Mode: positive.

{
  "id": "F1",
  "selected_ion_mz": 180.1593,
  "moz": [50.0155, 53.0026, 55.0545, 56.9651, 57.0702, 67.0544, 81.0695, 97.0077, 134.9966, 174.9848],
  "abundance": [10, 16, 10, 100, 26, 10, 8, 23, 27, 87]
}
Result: Tentative composition C8H22NO3+. Another ion of the same compound would help confirm this. Much of the strong signal is not assigned to this ion. RT = 6.9 min

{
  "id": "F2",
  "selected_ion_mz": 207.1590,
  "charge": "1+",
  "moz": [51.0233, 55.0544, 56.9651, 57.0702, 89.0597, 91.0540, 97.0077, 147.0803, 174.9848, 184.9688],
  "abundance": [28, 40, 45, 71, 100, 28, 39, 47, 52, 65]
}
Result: Ion C10H23O4+, likely [M+H]+ of C10H22O4; structure open. RT = 7.2 min.
Chance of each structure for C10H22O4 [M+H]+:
  Triethylene glycol monobutyl ether, CCCCOCCOCCOCCO, p=0.38
  2-[2-[2-(2-methylpropoxy)ethoxy]ethoxy]ethanol, CC(C)COCCOCCOCCO, p=0.11
  6-[2-(2-hydroxyethoxy)ethoxy]hexan-1-ol, OCCCCCCOCCOCCO (in silico), p=0.03
  other, p=0.48
Peaks:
  91.0540 = C7H7+
  89.0597 = C4H9O2+
  57.0702 = C4H9+
  55.0544 = C4H7+
  51.0233 = C4H3+

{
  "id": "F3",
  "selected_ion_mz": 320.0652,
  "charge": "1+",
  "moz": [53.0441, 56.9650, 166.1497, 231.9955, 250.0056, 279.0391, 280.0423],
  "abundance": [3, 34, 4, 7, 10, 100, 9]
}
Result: Tentative composition C18H11FN3S+. RT = 8.7 min.
Peaks:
  279.0391 = C16H8FN2S+ (C2H3N lost)

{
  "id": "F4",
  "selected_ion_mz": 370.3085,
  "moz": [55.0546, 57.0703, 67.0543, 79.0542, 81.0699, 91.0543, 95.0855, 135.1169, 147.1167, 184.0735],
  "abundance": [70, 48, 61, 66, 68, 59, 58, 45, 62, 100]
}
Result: Small ions: 147.1167 C11H15+, 135.1169 C10H15+, 95.0855 C7H11+, 91.0543 C7H7+, 81.0699 C6H9+, 79.0542 C6H7+, 67.0543 C5H7+, 57.0703 C4H9+, 55.0546 C4H7+. Often a marker: 91.0543 (benzyl or tropylium); isomers are possible. RT = 12.3 min

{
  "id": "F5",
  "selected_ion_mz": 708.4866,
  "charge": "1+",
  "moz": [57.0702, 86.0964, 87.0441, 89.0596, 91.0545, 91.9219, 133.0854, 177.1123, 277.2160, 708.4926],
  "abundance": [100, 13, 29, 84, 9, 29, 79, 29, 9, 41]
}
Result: [M+NH4]+ of C36H66O12; best candidate, uncertain: Octoxynol-11, CC(C)(C)CC(C)(C)c1ccc(OCCOCCOCCOCCOCCOCCOCCOCCOCCOCCOCCO)cc1. Likely class: Benzene and substituted derivatives. RT = 12.7 min.
Chance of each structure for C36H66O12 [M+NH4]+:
  Octoxynol-11, CC(C)(C)CC(C)(C)c1ccc(OCCOCCOCCOCCOCCOCCOCCOCCOCCOCCOCCO)cc1, p=0.60
  other, p=0.40
Peaks:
  708.4926 = precursor
  277.2160 = C18H29O2+
  177.1123 = C8H17O4+
  133.0854 = C6H13O3+
  91.0545 = C7H7+
  89.0596 = C4H9O2+
  87.0441 = C4H7O2+
  57.0702 = C4H9+

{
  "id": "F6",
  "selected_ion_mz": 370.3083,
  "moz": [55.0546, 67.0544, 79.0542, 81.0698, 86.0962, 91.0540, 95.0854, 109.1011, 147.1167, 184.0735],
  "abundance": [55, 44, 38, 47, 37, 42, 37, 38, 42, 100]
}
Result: Small ions: 147.1167 C11H15+, 109.1011 C8H13+, 95.0854 C7H11+, 91.0540 C7H7+, 86.0962 C5H12N+, 81.0698 C6H9+, 79.0542 C6H7+, 67.0544 C5H7+, 55.0546 C4H7+. Often a marker: 91.0540 (benzyl or tropylium); isomers are possible. RT = 13.4 min

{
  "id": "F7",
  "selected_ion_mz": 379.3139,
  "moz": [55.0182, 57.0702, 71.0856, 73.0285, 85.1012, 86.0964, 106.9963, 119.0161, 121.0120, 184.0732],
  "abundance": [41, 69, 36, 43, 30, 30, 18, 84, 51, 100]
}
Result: Small ions: 86.0964 C5H12N+, 85.1012 C6H13+, 73.0285 C3H5O2+, 71.0856 C5H11+, 57.0702 C4H9+, 55.0182 C3H3O+. RT = 14.3 min

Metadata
Sample origin: Homo sapiens
Mass spectrometer: Q Exactive
Sample: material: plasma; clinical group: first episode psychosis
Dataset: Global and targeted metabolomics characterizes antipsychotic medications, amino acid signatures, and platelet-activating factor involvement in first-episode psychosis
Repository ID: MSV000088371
